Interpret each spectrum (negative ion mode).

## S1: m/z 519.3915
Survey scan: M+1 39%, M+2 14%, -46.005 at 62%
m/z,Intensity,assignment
126.904,383,
473.385,999,C27H53O6- (loss of CH2O2)
Result: Best ion formula, uncertain: C28H55O8-. (p = 0.60). Elutes at 567 s.

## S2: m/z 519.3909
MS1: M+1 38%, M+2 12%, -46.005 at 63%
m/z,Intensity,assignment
473.385,999,C27H53O6- (loss of CH2O2)
474.385,661,
475.379,274,
Result: Best ion formula, uncertain: C28H55O8-. A better scan would help confirm this. (p = 0.87). Elutes at 560 s.

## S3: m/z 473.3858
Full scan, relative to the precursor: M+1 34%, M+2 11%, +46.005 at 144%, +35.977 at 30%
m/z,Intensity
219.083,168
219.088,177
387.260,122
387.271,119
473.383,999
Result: Ion formula C27H53O6-; adduct and structure open. This ion alone may not settle the call. Elutes at 557 s.

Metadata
Species: Asparagopsis taxiformis
MS platform: Bruker timsTOF
Study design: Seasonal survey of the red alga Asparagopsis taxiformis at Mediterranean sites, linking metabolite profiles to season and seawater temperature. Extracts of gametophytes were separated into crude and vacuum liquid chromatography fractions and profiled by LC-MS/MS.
Sample: time: Summer; material: gametophyte thalli; sampling year: 2022; extract: crude extract; chromatography: Reversed phase; Phenomenex Kinetex C18 (50 x 2.1mm,1.7um)
Project: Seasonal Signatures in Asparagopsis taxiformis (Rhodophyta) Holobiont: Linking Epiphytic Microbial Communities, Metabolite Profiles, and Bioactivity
